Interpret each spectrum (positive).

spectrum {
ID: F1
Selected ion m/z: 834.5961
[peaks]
146.982 <48> (C2H5NaO4P+), 184.073 <11>, 491.254 <4>, 629.551 <25>, 630.555 <5>
651.532 <100>, 652.536 <23>, 775.525 <44> (C43H77NaO8P+ (C3H9N lost)), 776.530 <11>, 834.599 <22> (C46H86NNaO8P+ (precursor))
}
Tentative composition C46H86NNaO8P+. Likely class: Glycerophospholipids. (p = 0.59). It comes off at 21.3 min.

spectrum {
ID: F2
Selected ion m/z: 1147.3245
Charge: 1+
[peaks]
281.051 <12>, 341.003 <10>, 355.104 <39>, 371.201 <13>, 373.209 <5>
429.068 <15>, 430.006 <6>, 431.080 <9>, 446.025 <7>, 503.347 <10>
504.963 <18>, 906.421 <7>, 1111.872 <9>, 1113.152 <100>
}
Tentative composition C54H60NaO26+. It comes off at 21.3 min.

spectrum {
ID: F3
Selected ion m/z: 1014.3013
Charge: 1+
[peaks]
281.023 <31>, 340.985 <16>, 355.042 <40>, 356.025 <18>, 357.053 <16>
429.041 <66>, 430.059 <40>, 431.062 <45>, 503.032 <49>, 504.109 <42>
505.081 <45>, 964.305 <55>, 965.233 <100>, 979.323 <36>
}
Reads as siloxane background ion. This scan alone may not settle the call. (p = 0.93). It comes off at 21.4 min.

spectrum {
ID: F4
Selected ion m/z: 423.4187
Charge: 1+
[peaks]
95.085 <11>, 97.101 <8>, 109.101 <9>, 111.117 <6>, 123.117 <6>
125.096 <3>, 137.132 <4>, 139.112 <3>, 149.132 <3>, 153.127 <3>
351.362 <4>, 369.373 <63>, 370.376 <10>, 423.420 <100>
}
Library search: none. Formula candidates: C28H55O2+ (93% of fragment height). Under C28H55O2+: assigned ions: 369.373 C24H49O2+, 351.362 C24H47O+, 153.127 C10H17O+, 149.132 C11H17+, 139.112 C9H15O+, 137.132 C10H17+, 125.096 C8H13O+, 123.117 C9H15+, 111.117 C8H15+, 109.101 C8H13+, 97.101 C7H13+, 95.085 C7H11+. It comes off at 21.5 min.

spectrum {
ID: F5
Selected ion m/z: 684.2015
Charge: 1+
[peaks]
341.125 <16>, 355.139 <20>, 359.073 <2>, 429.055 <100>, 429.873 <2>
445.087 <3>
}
Reads as siloxane background ion. This scan alone may not settle the call. (p = 0.93). It comes off at 21.5 min.

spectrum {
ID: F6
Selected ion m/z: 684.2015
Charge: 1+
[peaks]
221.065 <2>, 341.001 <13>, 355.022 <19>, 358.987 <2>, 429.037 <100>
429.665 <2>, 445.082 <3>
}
Reads as siloxane background ion. This scan alone may not settle the call. (p = 0.93). It comes off at 21.7 min.

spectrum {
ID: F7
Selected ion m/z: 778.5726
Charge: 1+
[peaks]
294.352 <3>, 361.317 <5>, 387.342 <44>, 392.327 <100> (C21H47NO3P+), 392.987 <2>
418.330 <23> (C26H44NO3+), 637.604 <4>, 760.641 <21>
}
Tentative composition C45H81NO7P+. This scan alone may not settle the call. (p = 0.79). It comes off at 21.7 min.

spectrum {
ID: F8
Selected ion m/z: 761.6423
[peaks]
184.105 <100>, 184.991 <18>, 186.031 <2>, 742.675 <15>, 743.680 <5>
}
Tentative composition C43H88N2O6P+. What was isolated is the M+2 isotope of that ion. It comes off at 21.8 min.

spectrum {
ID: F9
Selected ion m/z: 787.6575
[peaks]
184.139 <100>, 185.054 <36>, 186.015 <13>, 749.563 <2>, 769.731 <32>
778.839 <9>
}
Tentative composition C45H90N2O6P+. What was isolated is the M+2 isotope of that ion. It comes off at 21.8 min.

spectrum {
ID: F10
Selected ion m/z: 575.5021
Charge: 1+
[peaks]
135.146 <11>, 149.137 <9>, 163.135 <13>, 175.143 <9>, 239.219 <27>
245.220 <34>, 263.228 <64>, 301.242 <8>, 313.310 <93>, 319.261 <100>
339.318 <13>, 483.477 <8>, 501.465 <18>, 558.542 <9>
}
The ion is C37H67O4+. It comes off at 22.2 min.

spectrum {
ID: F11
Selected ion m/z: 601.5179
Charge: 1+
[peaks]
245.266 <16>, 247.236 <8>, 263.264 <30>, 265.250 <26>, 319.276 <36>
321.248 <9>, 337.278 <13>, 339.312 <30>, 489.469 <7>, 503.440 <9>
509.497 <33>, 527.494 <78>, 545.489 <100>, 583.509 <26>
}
Tentative composition C39H69O4+. This scan alone may not settle the call. It comes off at 22.3 min.

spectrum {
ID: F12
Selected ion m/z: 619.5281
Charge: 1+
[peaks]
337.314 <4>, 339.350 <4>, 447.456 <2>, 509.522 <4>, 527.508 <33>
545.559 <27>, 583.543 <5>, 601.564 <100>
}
Tentative composition C39H71O5+. This scan alone may not settle the call. Much of the strong signal is not assigned to this ion. It comes off at 22.3 min.

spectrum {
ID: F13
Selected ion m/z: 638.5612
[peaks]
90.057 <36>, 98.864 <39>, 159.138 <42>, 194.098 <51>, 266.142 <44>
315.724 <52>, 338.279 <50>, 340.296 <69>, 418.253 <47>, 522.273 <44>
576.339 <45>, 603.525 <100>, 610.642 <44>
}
Tentative composition C39H74NO5+. What was isolated is the M+2 isotope of that ion. It comes off at 22.3 min.

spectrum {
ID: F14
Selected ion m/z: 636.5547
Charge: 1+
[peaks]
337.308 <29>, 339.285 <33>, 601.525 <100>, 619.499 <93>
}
Tentative composition C39H74NO5+. It comes off at 22.4 min.

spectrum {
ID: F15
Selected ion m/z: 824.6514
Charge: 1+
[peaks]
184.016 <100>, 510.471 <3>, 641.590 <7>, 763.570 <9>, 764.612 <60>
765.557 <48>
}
Tentative composition C48H91NO7P+. This scan alone may not settle the call. It comes off at 22.5 min.

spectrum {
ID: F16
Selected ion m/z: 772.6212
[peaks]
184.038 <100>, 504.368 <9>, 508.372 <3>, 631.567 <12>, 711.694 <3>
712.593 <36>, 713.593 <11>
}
The ion is C44H87NO7P+. This scan alone may not settle the call. It comes off at 22.6 min.

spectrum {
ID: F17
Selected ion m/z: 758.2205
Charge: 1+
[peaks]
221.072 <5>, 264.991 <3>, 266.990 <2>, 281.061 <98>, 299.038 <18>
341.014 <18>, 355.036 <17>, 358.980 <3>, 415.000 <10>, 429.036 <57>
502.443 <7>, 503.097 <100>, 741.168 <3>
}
Reads as siloxane background ion. This scan alone may not settle the call. (p = 0.93). It comes off at 22.6 min.

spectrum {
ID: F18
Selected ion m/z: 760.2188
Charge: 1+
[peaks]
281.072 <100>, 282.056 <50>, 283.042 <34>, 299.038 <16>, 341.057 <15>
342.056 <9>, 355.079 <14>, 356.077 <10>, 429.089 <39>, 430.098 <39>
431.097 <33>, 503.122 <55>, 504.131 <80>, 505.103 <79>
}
Reads as siloxane background ion. This scan alone may not settle the call. (p = 0.93). It comes off at 22.6 min.

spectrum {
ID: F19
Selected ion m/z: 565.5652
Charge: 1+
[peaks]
281.296 <27> (C18H37N2+), 282.280 <100> (C18H36NO+), 283.283 <16>, 299.306 <47> (C18H39N2O+), 300.310 <8>
309.327 <27> (C20H41N2+), 310.310 <98> (C20H40NO+), 311.314 <18>, 327.337 <48> (C20H43N2O+), 328.341 <9>
565.568 <4> (C36H73N2O2+ (precursor))
}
[M+H]+ of C36H72N2O2; probably N-[2-(hexadecanoylamino)ethyl]octadecanamide, CCCCCCCCCCCCCCCCCC(=O)NCCNC(=O)CCCCCCCCCCCCCCC or a near isomer. Likely class: Fatty Acyls. (p = 0.73). It comes off at 22.6 min.
Ranked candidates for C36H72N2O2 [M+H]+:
  N-[2-(hexadecanoylamino)ethyl]octadecanamide, CCCCCCCCCCCCCCCCCC(=O)NCCNC(=O)CCCCCCCCCCCCCCC: 73%
  not listed: 27%

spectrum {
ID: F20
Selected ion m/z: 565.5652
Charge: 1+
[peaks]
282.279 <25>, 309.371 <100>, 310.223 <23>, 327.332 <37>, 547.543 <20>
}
The ion is C36H73N2O2+. This scan alone may not settle the call. Much of the strong signal is not assigned to this ion. It comes off at 22.6 min.

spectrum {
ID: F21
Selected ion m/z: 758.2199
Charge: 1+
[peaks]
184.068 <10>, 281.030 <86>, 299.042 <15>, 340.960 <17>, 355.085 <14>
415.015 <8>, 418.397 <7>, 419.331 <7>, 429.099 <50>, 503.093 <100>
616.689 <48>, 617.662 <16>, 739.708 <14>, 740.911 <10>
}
Reads as siloxane background ion. This scan alone may not settle the call. (p = 0.93). It comes off at 22.8 min.

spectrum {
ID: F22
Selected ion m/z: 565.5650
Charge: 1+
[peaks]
281.295 <22> (C18H37N2+), 282.279 <97> (C18H36NO+), 299.306 <33> (C18H39N2O+), 309.327 <23> (C20H41N2+), 310.310 <100> (C20H40NO+)
327.337 <32> (C20H43N2O+)
}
[M+H]+ of C36H72N2O2; probably N-[2-(hexadecanoylamino)ethyl]octadecanamide, CCCCCCCCCCCCCCCCCC(=O)NCCNC(=O)CCCCCCCCCCCCCCC or a near isomer. Likely class: Fatty Acyls. (p = 0.73). It comes off at 22.8 min.
Ranked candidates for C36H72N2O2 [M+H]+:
  N-[2-(hexadecanoylamino)ethyl]octadecanamide, CCCCCCCCCCCCCCCCCC(=O)NCCNC(=O)CCCCCCCCCCCCCCC: 73%
  not listed: 27%

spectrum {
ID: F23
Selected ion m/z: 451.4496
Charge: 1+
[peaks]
95.085 <21> (C7H11+), 97.101 <15> (C7H13+), 103.075 <5> (C5H11O2+), 109.101 <17> (C8H13+), 111.117 <10> (C8H15+)
123.117 <10> (C9H15+), 125.096 <4> (C8H13O+), 135.117 <5> (C10H15+), 137.132 <6> (C10H17+), 139.112 <6> (C9H15O+)
149.132 <5> (C11H17+), 153.127 <5> (C10H17O+), 397.404 <75> (C26H53O2+ (C4H6 lost)), 451.451 <100> (C30H59O2+ (precursor))
}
Tentative composition C30H59O2+. This ion alone may not settle the call. (p = 0.71). It comes off at 23.0 min.

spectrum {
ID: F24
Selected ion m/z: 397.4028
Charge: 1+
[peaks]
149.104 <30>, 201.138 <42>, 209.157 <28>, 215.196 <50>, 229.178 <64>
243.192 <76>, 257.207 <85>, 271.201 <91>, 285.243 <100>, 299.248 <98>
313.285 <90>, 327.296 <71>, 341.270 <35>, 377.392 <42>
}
Tentative composition C26H53O2+. Much of the strong signal is not assigned to this ion. It comes off at 23.0 min.

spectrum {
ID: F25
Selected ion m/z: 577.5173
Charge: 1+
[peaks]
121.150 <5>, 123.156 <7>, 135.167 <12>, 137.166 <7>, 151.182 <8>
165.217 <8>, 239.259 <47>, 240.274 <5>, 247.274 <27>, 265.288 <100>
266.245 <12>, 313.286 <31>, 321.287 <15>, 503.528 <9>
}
Tentative composition C37H69O4+. It comes off at 23.1 min.

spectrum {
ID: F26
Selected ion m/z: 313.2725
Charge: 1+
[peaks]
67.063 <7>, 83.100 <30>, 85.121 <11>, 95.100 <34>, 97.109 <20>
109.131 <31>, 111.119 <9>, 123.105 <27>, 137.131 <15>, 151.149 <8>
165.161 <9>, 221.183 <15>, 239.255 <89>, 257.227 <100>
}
Tentative composition C19H37O3+. Much of the strong signal is not assigned to this ion. It comes off at 23.1 min.

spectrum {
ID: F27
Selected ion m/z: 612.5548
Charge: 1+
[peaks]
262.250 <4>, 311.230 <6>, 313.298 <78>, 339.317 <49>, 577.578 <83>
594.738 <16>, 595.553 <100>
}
Tentative composition C37H74NO5+. This scan alone may not settle the call. (p = 0.71). It comes off at 23.2 min.

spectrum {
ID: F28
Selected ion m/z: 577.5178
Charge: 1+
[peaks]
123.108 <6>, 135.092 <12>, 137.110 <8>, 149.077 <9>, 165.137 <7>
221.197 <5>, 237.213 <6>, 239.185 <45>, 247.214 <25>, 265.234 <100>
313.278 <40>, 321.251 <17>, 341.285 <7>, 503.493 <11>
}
The ion is C37H69O4+. This scan alone may not settle the call. It comes off at 23.2 min.

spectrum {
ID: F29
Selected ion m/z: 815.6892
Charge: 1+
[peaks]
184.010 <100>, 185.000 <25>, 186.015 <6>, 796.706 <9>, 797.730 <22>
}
Tentative composition C47H94N2O6P+. What was isolated is the M+2 isotope of that ion. It comes off at 23.3 min.

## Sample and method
Species: Homo sapiens
Preparation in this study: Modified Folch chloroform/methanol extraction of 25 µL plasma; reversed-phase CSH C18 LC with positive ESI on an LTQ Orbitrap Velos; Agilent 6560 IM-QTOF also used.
Sample metadata: extract: modified Folch chloroform/methanol; method: LC-MS positive mode, Orbitrap Velos, CSH column; material: plasma
Title: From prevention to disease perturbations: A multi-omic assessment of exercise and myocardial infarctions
